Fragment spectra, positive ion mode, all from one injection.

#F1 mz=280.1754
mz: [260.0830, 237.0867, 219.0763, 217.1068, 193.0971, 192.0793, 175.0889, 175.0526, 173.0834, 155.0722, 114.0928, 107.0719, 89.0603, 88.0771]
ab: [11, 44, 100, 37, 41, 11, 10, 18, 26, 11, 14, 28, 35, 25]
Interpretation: Best ion formula, uncertain: C12H26NO6+. A better scan would help confirm this. Some main peaks are unassigned, so the spectrum may be mixed. Elutes at 1.9 min.

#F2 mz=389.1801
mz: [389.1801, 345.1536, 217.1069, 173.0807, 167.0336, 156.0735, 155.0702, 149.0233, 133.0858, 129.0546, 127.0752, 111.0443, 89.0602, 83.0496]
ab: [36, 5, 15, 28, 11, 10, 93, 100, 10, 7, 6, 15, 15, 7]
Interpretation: Tentatively 1,4,7,14,17-pentaoxacyclotricosane-8,13,18,23-tetrone, O=C1CCCCC(=O)OCCOC(=O)CCCCC(=O)OCCOCCO1 (C18H28O9, [M+H]+). Elutes at 2.0 min.
Candidates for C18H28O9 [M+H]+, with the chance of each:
  64% 1,4,7,14,17-pentaoxacyclotricosane-8,13,18,23-tetrone, O=C1CCCCC(=O)OCCOC(=O)CCCCC(=O)OCCOCCO1
  36% other
Peak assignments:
  m/z 389.1801 C18H29O9+ precursor
  m/z 345.1536 C16H25O8+
  m/z 167.0336 C8H7O4+
  m/z 149.0233 C8H5O3+
  m/z 133.0858 C6H13O3+
  m/z 129.0546 C6H9O3+
  m/z 127.0752 C7H11O2+
  m/z 111.0443 C6H7O2+
  m/z 89.0602 C4H9O2+
  m/z 83.0496 C5H7O+

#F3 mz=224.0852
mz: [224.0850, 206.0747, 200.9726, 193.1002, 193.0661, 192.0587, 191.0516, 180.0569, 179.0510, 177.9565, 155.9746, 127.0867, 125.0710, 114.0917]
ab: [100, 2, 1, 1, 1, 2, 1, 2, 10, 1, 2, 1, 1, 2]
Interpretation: Reads as calcium adduct ion (CaC8H21O2Cl+). Elutes at 1.7 min.

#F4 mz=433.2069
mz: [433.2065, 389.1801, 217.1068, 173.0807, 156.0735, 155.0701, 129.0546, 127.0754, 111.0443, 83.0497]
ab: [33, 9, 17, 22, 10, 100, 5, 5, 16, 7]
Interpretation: Tentatively 1,4,7,14,17,20-hexaoxacyclohexacosane-8,13,21,26-tetrone, O=C1CCCCC(=O)OCCOCCOC(=O)CCCCC(=O)OCCOCCO1 (C20H32O10, [M+H]+). Likely class: Carboxylic acids and derivatives. Elutes at 1.9 min.
Candidates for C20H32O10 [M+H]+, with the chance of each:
  67% 1,4,7,14,17,20-hexaoxacyclohexacosane-8,13,21,26-tetrone, O=C1CCCCC(=O)OCCOCCOC(=O)CCCCC(=O)OCCOCCO1
  33% other
Peak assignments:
  m/z 433.2065 C20H33O10+ precursor
  m/z 389.1801 C18H29O9+
  m/z 129.0546 C6H9O3+
  m/z 127.0754 C7H11O2+
  m/z 111.0443 C6H7O2+
  m/z 83.0497 C5H7O+

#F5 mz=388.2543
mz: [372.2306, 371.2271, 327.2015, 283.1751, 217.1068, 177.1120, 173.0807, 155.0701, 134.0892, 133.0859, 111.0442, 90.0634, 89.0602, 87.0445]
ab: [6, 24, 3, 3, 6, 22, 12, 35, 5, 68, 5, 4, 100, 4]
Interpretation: Tentatively Octaethylene glycol, OCCOCCOCCOCCOCCOCCOCCOCCO (C16H34O9, [M+NH4]+). Likely class: Organooxygen compounds. Elutes at 2.1 min.
Candidates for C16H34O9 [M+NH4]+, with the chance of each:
  54% Octaethylene glycol, OCCOCCOCCOCCOCCOCCOCCOCCO
  46% other
Peak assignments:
  m/z 371.2271 C16H35O9+
  m/z 177.1120 C8H17O4+
  m/z 133.0859 C6H13O3+
  m/z 111.0442 C6H7O2+
  m/z 89.0602 C4H9O2+
  m/z 87.0445 C4H7O2+

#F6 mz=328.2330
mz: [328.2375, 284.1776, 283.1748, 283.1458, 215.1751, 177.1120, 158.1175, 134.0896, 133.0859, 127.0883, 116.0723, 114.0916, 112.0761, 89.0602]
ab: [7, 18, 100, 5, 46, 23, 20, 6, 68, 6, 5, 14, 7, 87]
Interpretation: C14H34NO7+; most likely C14H30O7 as [M+NH4]+. No structure assigned. Likely class: Organooxygen compounds. A better scan would help confirm this. Elutes at 1.6 min.
Candidates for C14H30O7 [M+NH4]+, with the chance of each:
  31% CCOCCOCCOCCOCCOCCOCCO
  3% CCC(O)COCCOCCOCCOCCOCCO
  66% other
Peak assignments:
  m/z 328.2375 C14H34NO7+ precursor
  m/z 283.1748 C12H27O7+
  m/z 177.1120 C8H17O4+
  m/z 158.1175 C8H16NO2+
  m/z 133.0859 C6H13O3+
  m/z 89.0602 C4H9O2+

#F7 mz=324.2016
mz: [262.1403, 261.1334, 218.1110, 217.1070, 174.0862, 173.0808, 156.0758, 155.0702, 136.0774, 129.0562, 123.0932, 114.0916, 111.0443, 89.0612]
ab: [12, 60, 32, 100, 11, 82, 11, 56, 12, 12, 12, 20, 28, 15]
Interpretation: C14H30NO7+; most likely C14H26O7 as [M+NH4]+. No structure assigned. Elutes at 2.1 min.
Peak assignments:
  m/z 261.1334 C12H21O6+
  m/z 111.0443 C6H7O2+

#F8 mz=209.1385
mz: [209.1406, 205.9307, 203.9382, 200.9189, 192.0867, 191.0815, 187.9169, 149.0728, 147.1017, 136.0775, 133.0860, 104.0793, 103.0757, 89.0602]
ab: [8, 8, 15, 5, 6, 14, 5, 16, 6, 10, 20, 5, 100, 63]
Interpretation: [M+H]+ of C9H20O5; a weak lead is COCCOCCOCCOCCO or something close to it. Likely class: Organooxygen compounds. Elutes at 1.5 min.
Candidates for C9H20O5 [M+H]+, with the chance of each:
  34% COCCOCCOCCOCCO
  66% other
Peak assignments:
  m/z 209.1406 C9H21O5+ precursor
  m/z 147.1017 C7H15O3+
  m/z 133.0860 C6H13O3+
  m/z 103.0757 C5H11O2+
  m/z 89.0602 C4H9O2+

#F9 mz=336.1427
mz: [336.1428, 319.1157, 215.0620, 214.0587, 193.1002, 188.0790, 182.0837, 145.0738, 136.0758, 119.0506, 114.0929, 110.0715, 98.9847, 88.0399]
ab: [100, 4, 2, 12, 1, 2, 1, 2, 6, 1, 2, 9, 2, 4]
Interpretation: Best ion formula, uncertain: C16H19N5NaO2+. Elutes at 2.2 min.
Peak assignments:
  m/z 336.1428 C16H19N5NaO2+ precursor
  m/z 319.1157 C16H16N4NaO2+
  m/z 214.0587 C9H9N3NaO2+
  m/z 188.0790 C8H11N3NaO+
  m/z 145.0738 C7H10N2Na+
  m/z 136.0758 C8H10NO+
  m/z 110.0715 C5H8N3+
  m/z 88.0399 C3H6NO2+

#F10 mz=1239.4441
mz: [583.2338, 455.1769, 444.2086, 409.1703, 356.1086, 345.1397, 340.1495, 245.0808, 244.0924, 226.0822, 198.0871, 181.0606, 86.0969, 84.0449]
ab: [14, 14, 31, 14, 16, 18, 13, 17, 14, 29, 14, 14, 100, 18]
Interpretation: Small ions: 86.0969 C5H12N+, 84.0449 C4H6NO+. No formula scored well. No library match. Elutes at 2.1 min.

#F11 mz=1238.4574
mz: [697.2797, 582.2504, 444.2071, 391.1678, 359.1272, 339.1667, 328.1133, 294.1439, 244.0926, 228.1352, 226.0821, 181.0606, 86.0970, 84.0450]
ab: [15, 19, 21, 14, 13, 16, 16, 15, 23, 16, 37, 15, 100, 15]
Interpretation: Small ions: 86.0970 C5H12N+, 84.0450 C4H6NO+. No formula scored well. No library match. Elutes at 2.0 min.

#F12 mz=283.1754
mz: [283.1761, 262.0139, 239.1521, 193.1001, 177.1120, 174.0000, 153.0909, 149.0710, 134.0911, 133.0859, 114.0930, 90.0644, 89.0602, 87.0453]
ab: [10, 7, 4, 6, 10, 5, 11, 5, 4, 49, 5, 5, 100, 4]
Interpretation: [M+H]+ of C12H26O7, probably Hexaethylene glycol, OCCOCCOCCOCCOCCOCCO. Likely class: Organooxygen compounds. Elutes at 1.5 min.
Candidates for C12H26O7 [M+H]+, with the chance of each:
  81% Hexaethylene glycol, OCCOCCOCCOCCOCCOCCO
  19% other
Peak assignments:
  m/z 283.1761 C12H27O7+ precursor
  m/z 177.1120 C8H17O4+ from *CCOCCOCCOCCO
  m/z 153.0909 C9H13O2+
  m/z 133.0859 C6H13O3+ from *CCOCCOCCO
  m/z 89.0602 C4H9O2+ from *CCOCCO

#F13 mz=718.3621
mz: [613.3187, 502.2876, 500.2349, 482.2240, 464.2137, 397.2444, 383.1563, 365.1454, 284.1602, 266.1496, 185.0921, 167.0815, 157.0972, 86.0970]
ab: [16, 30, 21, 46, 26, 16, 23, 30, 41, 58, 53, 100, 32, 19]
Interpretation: C30H52N7O13+; most likely C30H51N7O13 as [M+H]+. No structure assigned. Elutes at 1.9 min.
Peak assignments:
  m/z 613.3187 C27H45N6O10+
  m/z 284.1602 C13H22N3O4+
  m/z 266.1496 C13H20N3O3+
  m/z 185.0921 C8H13N2O3+
  m/z 167.0815 C8H11N2O2+
  m/z 157.0972 C7H13N2O2+
  m/z 86.0970 C5H12N+

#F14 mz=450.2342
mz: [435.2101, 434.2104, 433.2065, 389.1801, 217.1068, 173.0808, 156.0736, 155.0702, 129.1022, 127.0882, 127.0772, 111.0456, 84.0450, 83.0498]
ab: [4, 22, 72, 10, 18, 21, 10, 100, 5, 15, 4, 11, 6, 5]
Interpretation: [M+NH4]+ of C20H32O10, probably 1,4,7,14,17,20-hexaoxacyclohexacosane-8,13,21,26-tetrone, O=C1CCCCC(=O)OCCOCCOC(=O)CCCCC(=O)OCCOCCO1. Likely class: Carboxylic acids and derivatives. Elutes at 1.7 min.
Candidates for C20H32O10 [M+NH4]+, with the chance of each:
  73% 1,4,7,14,17,20-hexaoxacyclohexacosane-8,13,21,26-tetrone, O=C1CCCCC(=O)OCCOCCOC(=O)CCCCC(=O)OCCOCCO1
  27% other
Peak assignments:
  m/z 433.2065 C20H33O10+
  m/z 389.1801 C18H29O9+
  m/z 83.0498 C5H7O+

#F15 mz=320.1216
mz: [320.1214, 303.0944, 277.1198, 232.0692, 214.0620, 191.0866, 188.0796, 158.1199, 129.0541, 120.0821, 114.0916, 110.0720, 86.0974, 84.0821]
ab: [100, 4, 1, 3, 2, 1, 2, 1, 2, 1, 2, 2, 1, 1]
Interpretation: C13H19N3NaO5+; most likely C13H19N3O5 as [M+Na]+. No structure assigned. Elutes at 2.2 min.
Peak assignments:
  m/z 320.1214 C13H19N3NaO5+ precursor
  m/z 303.0944 C13H16N2NaO5+
  m/z 232.0692 C9H11N3NaO3+
  m/z 214.0620 C11H8N3O2+
  m/z 188.0796 C8H11N3NaO+
  m/z 129.0541 C6H9O3+
  m/z 120.0821 C8H10N+
  m/z 114.0916 C6H12NO+
  m/z 110.0720 C5H8N3+
  m/z 86.0974 C5H12N+
  m/z 84.0821 C5H10N+

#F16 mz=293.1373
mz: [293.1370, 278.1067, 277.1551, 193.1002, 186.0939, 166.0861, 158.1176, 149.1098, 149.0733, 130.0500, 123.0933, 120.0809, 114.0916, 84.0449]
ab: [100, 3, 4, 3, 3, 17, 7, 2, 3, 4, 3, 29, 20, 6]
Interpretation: C15H18N4NaO+; most likely C15H18N4O as [M+Na]+. No structure assigned. Likely class: Benzene and substituted derivatives. Another ion of the same compound would help confirm this. Elutes at 1.6 min.
Peak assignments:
  m/z 293.1370 C15H18N4NaO+ precursor
  m/z 166.0861 C7H10N4O+•
  m/z 130.0500 C6H7N2Na+•
  m/z 120.0809 C8H10N+
  m/z 114.0916 C6H12NO+
  m/z 84.0449 C4H6NO+

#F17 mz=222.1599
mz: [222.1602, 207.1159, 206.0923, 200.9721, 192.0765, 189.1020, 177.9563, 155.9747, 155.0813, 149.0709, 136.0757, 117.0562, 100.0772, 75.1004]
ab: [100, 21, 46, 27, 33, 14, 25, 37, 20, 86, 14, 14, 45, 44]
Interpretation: C12H20N3O+; most likely C12H19N3O as [M+H]+. No structure assigned. Some main peaks are unassigned, so the spectrum may be mixed. Elutes at 1.4 min.

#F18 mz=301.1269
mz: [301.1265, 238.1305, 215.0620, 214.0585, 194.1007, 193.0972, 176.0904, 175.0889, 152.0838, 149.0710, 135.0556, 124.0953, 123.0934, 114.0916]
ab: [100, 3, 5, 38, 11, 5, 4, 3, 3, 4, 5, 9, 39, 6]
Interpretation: Ion formula C13H18N4NaO3+; adduct and structure open. Another ion of the same compound would help confirm this. Elutes at 2.0 min.

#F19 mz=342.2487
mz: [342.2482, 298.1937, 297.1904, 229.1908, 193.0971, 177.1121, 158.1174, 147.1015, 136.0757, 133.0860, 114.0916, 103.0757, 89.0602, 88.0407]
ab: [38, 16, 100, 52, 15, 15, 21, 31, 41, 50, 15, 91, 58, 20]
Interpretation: Best ion formula, uncertain: C15H36NO7+. A better scan would help confirm this. Elutes at 2.1 min.
Peak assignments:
  m/z 342.2482 C15H36NO7+ precursor
  m/z 297.1904 C13H29O7+
  m/z 177.1121 C8H17O4+
  m/z 158.1174 C8H16NO2+
  m/z 147.1015 C7H15O3+
  m/z 133.0860 C6H13O3+
  m/z 103.0757 C5H11O2+
  m/z 89.0602 C4H9O2+

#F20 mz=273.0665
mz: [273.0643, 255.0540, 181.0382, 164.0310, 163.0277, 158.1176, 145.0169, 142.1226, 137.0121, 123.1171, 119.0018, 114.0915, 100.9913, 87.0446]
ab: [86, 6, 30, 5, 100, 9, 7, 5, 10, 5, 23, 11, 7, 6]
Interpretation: No formula scored well. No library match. Elutes at 1.9 min.

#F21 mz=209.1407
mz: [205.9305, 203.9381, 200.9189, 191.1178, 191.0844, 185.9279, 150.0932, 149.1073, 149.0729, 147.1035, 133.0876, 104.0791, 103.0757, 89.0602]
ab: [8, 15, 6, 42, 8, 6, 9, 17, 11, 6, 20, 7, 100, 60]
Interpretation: Small ions: 149.1073 C9H13N2+, 89.0602 C4H9O2+. No formula scored well. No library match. Elutes at 1.4 min.

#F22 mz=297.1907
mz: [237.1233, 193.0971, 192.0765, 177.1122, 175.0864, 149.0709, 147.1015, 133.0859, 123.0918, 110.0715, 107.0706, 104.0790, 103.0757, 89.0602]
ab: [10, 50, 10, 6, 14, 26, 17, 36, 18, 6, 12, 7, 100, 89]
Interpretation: [M+H]+ of C13H28O7; a weak lead is hexaethylene glycol monomethyl ether, COCCOCCOCCOCCOCCOCCO or something close to it. Likely class: Organooxygen compounds. Elutes at 2.1 min.
Candidates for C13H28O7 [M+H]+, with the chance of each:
  44% hexaethylene glycol monomethyl ether, COCCOCCOCCOCCOCCOCCO
  56% other
Peak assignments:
  m/z 177.1122 C8H17O4+
  m/z 147.1015 C7H15O3+
  m/z 133.0859 C6H13O3+
  m/z 107.0706 C4H11O3+
  m/z 103.0757 C5H11O2+
  m/z 89.0602 C4H9O2+

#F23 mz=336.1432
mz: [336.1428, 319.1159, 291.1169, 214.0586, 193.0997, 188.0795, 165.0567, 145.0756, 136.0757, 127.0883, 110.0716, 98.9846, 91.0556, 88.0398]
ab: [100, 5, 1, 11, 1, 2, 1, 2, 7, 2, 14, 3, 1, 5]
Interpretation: Best ion formula, uncertain: C16H19N5NaO2+. Elutes at 1.8 min.
Peak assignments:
  m/z 336.1428 C16H19N5NaO2+ precursor
  m/z 319.1159 C16H16N4NaO2+
  m/z 214.0586 C9H9N3NaO2+
  m/z 188.0795 C8H11N3NaO+
  m/z 145.0756 C9H9N2+
  m/z 136.0757 C8H10NO+
  m/z 110.0716 C5H8N3+
  m/z 88.0398 C3H6NO2+

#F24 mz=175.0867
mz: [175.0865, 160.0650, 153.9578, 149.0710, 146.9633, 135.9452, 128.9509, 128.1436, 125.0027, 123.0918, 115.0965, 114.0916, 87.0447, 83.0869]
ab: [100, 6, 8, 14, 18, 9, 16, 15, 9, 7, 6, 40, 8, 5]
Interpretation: Best ion formula, uncertain: C10H11N2O+. The call may need more than this one scan. Elutes at 1.7 min.

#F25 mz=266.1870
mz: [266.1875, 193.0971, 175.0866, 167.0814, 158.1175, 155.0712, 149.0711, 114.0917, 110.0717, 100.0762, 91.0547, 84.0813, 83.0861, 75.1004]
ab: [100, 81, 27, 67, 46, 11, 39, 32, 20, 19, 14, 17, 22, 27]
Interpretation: Ion formula C14H24N3O2+; adduct and structure open. A better scan would help confirm this. Elutes at 2.0 min.
Peak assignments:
  m/z 266.1875 C14H24N3O2+ precursor
  m/z 193.0971 C10H13N2O2+
  m/z 167.0814 C8H11N2O2+
  m/z 158.1175 C8H16NO2+
  m/z 149.0711 C8H9N2O+
  m/z 114.0917 C6H12NO+
  m/z 110.0717 C5H8N3+
  m/z 100.0762 C5H10NO+
  m/z 91.0547 C7H7+
  m/z 84.0813 C5H10N+
  m/z 83.0861 C6H11+

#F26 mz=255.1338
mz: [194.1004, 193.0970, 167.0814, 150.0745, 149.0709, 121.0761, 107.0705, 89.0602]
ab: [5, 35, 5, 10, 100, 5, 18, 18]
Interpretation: [M+H]+ of C12H18N2O4; a weak lead is Cc1ccc(NC(=O)OCCOCCO)cc1N or something close to it. Likely class: Benzene and substituted derivatives. Elutes at 1.4 min.
Candidates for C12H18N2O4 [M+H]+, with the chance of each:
  39% Cc1ccc(NC(=O)OCCOCCO)cc1N
  21% Cc1ccc(N)cc1NC(=O)OCCOCCO
  15% Cc1c(N)cccc1NC(=O)OCCOCCO
  25% other
Peak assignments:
  m/z 193.0970 C10H13N2O2+
  m/z 167.0814 C8H11N2O2+
  m/z 149.0709 C8H9N2O+
  m/z 121.0761 C7H9N2+
  m/z 107.0705 C4H11O3+
  m/z 89.0602 C4H9O2+

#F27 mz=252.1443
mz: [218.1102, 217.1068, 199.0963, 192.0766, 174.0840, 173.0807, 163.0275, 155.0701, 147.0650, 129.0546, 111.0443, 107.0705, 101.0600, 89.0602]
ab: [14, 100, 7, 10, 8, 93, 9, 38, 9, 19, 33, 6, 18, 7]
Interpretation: [M+NH4]+ of C10H18O6; a weak lead is 6-[2-(2-hydroxyethoxy)ethoxy]-6-oxohexanoic acid, O=C(O)CCCCC(=O)OCCOCCO or something close to it. Elutes at 2.0 min.
Candidates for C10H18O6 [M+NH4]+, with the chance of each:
  41% 6-[2-(2-hydroxyethoxy)ethoxy]-6-oxohexanoic acid, O=C(O)CCCCC(=O)OCCOCCO
  22% bis(2-hydroxyethyl) hexanedioate, O=C(CCCCC(=O)OCCO)OCCO
  4% bis(2-hydroxyethyl) 3-methylpentanedioate, CC(CC(=O)OCCO)CC(=O)OCCO
  33% other
Peak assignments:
  m/z 199.0963 C10H15O4+
  m/z 147.0650 C6H11O4+
  m/z 129.0546 C6H9O3+
  m/z 111.0443 C6H7O2+
  m/z 107.0705 C4H11O3+
  m/z 101.0600 C5H9O2+
  m/z 89.0602 C4H9O2+

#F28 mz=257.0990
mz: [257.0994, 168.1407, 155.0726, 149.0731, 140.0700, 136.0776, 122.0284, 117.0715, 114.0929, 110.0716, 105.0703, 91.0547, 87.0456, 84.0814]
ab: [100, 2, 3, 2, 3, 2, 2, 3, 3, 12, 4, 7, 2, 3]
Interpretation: Small ions: 105.0703 C8H9+, 91.0547 C7H7+. No formula scored well. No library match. Elutes at 1.8 min.

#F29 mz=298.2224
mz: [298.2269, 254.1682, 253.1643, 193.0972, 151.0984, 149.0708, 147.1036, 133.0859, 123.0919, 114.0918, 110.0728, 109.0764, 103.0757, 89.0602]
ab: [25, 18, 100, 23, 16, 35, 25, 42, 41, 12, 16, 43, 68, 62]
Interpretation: Best ion formula, uncertain: C13H32NO6+. Elutes at 1.8 min.
Peak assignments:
  m/z 253.1643 C11H25O6+
  m/z 133.0859 C6H13O3+
  m/z 103.0757 C5H11O2+
  m/z 89.0602 C4H9O2+

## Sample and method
Organism: Homo sapiens
Instrument: Q Exactive
Study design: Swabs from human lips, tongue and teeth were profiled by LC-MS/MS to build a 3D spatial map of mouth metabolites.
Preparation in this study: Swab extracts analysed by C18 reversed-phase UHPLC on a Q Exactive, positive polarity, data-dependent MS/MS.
Material: mouth swab
Method: C18 RP-UHPLC, Q Exactive, positive mode
Data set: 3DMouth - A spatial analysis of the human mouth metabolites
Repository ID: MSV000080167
